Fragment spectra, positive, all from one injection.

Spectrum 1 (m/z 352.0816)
m/z 130.0649 (7)[C9H8N+]  178.0415 (8)[C10H9ClN+]  190.0853 (9)[C11H12NO2+]  245.0240 (10)[C10H11Cl2N2O+]  257.0238 (22)[C11H11Cl2N2O+]  287.0341 (100)[C12H13Cl2N2O2+]  288.0367 (8)  299.0341 (100)[C13H13Cl2N2O2+]  300.0367 (11)  317.0446 (17)[C13H15Cl2N2O3+].
[M+NH4]+ of C13H16Cl2N2O4; best candidate, uncertain: CC(=O)Nc1ccc(C(O)C(CO)NC(=O)C(Cl)Cl)cc1. Class: Benzene and substituted derivatives. Estimated probability 0.67. Retention 1.8 min.
Ranked candidates for C13H16Cl2N2O4 [M+NH4]+: CC(=O)Nc1ccc(C(O)C(CO)NC(=O)C(Cl)Cl)cc1 (0.67) | CC(=O)Nc1cccc(C(O)C(CO)NC(=O)C(Cl)Cl)c1 (in silico) (0.03) | none of these (0.30)

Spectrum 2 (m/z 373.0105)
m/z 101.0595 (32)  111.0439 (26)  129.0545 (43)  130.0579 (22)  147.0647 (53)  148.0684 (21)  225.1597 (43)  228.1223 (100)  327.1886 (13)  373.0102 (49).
Best ion formula, uncertain: C13H16Cl2KN2O4+. Another ion of the same compound would help confirm this. Retention 1.9 min.

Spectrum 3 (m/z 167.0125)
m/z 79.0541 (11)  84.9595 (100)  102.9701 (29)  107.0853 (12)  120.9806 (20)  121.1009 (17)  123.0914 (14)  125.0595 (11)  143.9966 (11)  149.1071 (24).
Reads as calcium adduct ion (CaC5H7N2O2+). A better scan would help confirm this. Estimated probability 0.87. Retention 1.9 min.

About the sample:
Species: Alternaria
Instrument: Q Exactive
Method: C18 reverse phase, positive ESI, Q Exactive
Material: fungal culture extract
Time: 3 weeks
Extract: ethyl acetate
Dataset: Chemical and Genetic Fungal Diversity
